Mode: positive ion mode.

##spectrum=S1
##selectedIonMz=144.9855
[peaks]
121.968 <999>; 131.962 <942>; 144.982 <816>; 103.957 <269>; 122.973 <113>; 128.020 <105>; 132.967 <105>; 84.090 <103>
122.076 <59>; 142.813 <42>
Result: Probably not a sample metabolite as such: chromium adduct ion, CrC2H7NO3+. Retention 7.9 min.

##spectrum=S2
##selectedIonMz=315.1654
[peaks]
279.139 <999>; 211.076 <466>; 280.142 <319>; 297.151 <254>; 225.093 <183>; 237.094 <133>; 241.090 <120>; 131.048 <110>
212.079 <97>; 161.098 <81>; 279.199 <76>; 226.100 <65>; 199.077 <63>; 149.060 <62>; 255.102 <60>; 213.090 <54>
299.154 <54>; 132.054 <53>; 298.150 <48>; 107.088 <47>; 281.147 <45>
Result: Reads as metal adduct ion. Retention 3.5 min.

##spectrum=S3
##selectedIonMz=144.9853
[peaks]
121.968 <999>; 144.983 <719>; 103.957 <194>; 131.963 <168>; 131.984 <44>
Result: Probably not a sample metabolite as such: chromium adduct ion, CrC2H7NO3+. Retention 8.2 min.

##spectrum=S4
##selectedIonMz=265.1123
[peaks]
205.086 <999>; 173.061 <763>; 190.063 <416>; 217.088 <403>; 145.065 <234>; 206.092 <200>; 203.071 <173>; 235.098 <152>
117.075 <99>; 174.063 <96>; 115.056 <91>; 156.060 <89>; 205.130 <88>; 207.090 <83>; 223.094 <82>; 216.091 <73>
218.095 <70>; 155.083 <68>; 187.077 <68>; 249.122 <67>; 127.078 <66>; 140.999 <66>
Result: Reads as metal adduct ion. Retention 3.7 min.

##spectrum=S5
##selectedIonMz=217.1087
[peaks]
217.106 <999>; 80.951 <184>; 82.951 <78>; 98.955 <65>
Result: Reads as inorganic or metal-containing ion. A better scan would help confirm this. Retention 8.9 min.

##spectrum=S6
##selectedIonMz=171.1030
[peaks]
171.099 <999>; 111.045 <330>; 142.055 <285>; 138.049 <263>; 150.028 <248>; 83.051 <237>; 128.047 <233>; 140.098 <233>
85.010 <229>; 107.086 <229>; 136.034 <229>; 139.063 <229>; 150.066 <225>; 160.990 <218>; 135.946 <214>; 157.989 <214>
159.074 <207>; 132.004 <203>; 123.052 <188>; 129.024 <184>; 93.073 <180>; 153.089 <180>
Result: Ion formula probably C9H15O3+. Some main peaks are unassigned, so the spectrum may be mixed. Retention 2.3 min.

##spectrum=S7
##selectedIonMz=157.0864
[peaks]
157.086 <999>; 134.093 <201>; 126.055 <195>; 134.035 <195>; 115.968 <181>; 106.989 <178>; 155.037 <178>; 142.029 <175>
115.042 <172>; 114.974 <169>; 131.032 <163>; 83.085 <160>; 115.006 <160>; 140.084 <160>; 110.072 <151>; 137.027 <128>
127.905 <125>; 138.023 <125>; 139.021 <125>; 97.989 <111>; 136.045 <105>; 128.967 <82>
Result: Ion formula probably C8H13O3+. A better scan would help confirm this. Some main peaks are unassigned, so the spectrum may be mixed. Retention 1.2 min.

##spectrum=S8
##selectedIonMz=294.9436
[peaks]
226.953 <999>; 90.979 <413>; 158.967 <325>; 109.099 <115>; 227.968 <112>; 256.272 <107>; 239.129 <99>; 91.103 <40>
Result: Reads as inorganic or metal-containing ion. A better scan would help confirm this. Retention 9.3 min.

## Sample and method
Sample origin: Homo sapiens
Instrument: maXis
Material: phone surface swab
Method: maXis Impact, ESI positive
Extract: ethanol-water (1:1)
Time: 4 months after first collection (Time2)
Project: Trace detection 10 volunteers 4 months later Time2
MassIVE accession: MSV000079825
